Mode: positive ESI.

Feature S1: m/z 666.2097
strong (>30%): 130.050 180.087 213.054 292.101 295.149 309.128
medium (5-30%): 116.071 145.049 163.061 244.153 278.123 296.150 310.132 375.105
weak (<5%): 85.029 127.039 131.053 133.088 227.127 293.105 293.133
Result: Low-mass fragments fit 116.071 C5H10NO2+. Candidate ion formulas, none certain: C30H36NO16+ 0.10. RT = 0.4 min

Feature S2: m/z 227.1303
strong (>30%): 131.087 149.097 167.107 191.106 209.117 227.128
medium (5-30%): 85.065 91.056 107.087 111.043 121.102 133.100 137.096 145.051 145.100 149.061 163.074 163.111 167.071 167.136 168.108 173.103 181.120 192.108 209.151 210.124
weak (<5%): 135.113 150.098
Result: Neutral losses: C2H4O2 to 167.107. Main product ions: 209.117 C12H17O3+, 191.106 C12H15O2+. Tentative composition C12H19O4+. Confidence 0.53. RT = 0.5 min

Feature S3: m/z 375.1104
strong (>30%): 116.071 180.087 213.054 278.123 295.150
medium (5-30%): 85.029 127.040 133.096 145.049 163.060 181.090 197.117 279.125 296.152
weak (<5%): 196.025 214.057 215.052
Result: Neutral losses: SO3 to 295.150. Low-mass fragments fit 116.071 C5H10NO2+. RT = 0.4 min

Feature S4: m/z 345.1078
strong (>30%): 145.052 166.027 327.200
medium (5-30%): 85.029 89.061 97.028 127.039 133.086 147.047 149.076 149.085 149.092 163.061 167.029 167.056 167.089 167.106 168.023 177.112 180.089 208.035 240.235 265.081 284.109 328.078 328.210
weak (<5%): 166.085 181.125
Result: Neutral losses: NH3 to 328.078. Low-mass fragments fit 89.061 C4H9O2+, 85.029 C4H5O2+. RT = 0.5 min

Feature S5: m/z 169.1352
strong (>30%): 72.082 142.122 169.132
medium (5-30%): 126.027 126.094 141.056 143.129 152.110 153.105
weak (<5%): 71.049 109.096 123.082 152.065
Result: C9H17N2O+; most likely C9H16N2O as [M+H]+. No structure assigned. A better scan would help confirm this. Confidence 0.74. RT = 0.5 min

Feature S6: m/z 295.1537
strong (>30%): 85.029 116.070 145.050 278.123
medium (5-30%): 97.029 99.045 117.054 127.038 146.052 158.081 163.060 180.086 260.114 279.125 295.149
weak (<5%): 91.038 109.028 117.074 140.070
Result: Low-mass fragments fit 116.070 C5H10NO2+, 85.029 C4H5O2+. RT = 0.4 min

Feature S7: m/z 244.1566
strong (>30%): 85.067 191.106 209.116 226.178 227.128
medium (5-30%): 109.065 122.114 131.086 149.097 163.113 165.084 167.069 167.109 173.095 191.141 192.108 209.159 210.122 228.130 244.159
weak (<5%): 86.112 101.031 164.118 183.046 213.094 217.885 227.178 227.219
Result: Neutral losses: NH3 to 227.128. Tentative composition C12H22NO4+. Another ion of the same compound would help confirm this. Confidence 0.53. RT = 0.5 min

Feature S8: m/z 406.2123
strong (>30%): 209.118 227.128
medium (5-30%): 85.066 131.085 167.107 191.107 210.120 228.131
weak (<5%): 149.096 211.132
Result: Assigned ions: 227.128 C12H19O4+, 209.118 C12H17O3+, 191.107 C12H15O2+, 85.066 C5H9O+. [M+NH4]+ of C18H28O9; probably 12:4+3O fatty acyl hexoside, O=C(O)CC1CCC(=O)C1CC=CCCOC1OC(CO)C(O)C(O)C1O or a near isomer. Class: Fatty Acyls. Confidence 0.73. RT = 0.4 min.
Structure candidates for C18H28O9 [M+NH4]+, most likely first: 12:4+3O fatty acyl hexoside, O=C(O)CC1CCC(=O)C1CC=CCCOC1OC(CO)C(O)C(O)C1O: 34%; beta-Glucopyranosyl-11-hydroxyjasmonic acid, CC(C=CCC1C(=O)CCC1CC(=O)O)OC1OC(CO)C(O)C(O)C1O: 9%; O=C(O)CC1CCC(=O)C1CC=CCCOC1C(CO)OC(O)C(O)C1O: 6%; CC(C=CCC1C(=O)CCC1CC(=O)O)OC1(O)C(CO)OCC(O)C1O: 3%; none of these: 48%

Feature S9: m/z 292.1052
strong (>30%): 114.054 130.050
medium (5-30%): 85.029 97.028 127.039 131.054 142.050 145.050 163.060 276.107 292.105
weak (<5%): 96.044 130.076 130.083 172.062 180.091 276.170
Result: Neutral losses: C6H10O5 to 130.050. C11H18NO8+; most likely C11H17NO8 as [M+H]+. No structure assigned. A better scan would help confirm this. Confidence 0.80. RT = 0.5 min

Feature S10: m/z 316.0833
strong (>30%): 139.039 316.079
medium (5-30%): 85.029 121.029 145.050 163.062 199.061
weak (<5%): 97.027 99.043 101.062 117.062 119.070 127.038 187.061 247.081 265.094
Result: Low-mass fragments fit 85.029 C4H5O2+. Candidate ion formulas, none certain: C13H18NO6S+ 0.22. RT = 0.4 min

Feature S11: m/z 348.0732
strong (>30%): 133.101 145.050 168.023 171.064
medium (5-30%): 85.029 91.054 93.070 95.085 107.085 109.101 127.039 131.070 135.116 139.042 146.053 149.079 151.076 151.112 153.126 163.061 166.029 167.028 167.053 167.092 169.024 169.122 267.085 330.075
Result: Low-mass fragments fit 93.070 C7H9+, 85.029 C4H5O2+. Candidate ion formulas, none certain: C13H18NO8S+ 0.38. RT = 0.5 min

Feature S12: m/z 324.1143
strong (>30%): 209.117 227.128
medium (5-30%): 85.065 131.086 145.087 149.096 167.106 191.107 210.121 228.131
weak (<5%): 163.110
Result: Peaks explained: 227.128 C12H19O4+, 167.106 C10H15O2+, 145.087 C7H13O3+, 85.065 C5H9O+. [M+NH4]+ of C12H18O7S; best candidate, uncertain: Sulfo jasmonate, O=C(O)CC1CCC(=O)C1CC=CCCOS(=O)(=O)O. Confidence 0.62. RT = 0.5 min.
Structure candidates for C12H18O7S [M+NH4]+, most likely first: Sulfo jasmonate, O=C(O)CC1CCC(=O)C1CC=CCCOS(=O)(=O)O: 62%; CC(C=CCC1C(=O)CCC1CC(=O)O)OS(=O)(=O)O: 10%; none of these: 28%

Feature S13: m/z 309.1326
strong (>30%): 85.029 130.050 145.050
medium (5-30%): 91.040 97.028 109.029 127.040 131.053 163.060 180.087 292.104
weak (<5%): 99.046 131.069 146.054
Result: Neutral losses: NH3 to 292.104. Peaks explained: 145.050 C6H9O4+, 130.050 C5H8NO3+, 85.029 C4H5O2+. C11H21N2O8+; most likely C11H20N2O8 as [M+H]+. No structure assigned. Confidence 0.72. RT = 0.3 min

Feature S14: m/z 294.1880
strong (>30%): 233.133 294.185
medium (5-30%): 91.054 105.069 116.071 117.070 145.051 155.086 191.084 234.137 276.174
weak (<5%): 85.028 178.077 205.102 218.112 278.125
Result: Main product ions: 233.133 C18H17+, 117.070 C9H9+, 105.069 C8H9+, 91.054 C7H7+. Tentative composition C20H24NO+. Confidence 0.80. RT = 0.6 min

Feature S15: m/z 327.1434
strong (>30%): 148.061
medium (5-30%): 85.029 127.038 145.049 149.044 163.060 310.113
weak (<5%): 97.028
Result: Candidate ion formulas, none certain: C15H20N4NaO3+ 0.18; C11H23N2O9+ 0.11. RT = 0.4 min

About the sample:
Source given for the study: eudicotyledons
Instrument: Maxis II q-TOF
Preparation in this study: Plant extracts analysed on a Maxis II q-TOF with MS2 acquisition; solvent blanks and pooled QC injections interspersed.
This injection: material: stem
Project: Various plant parts
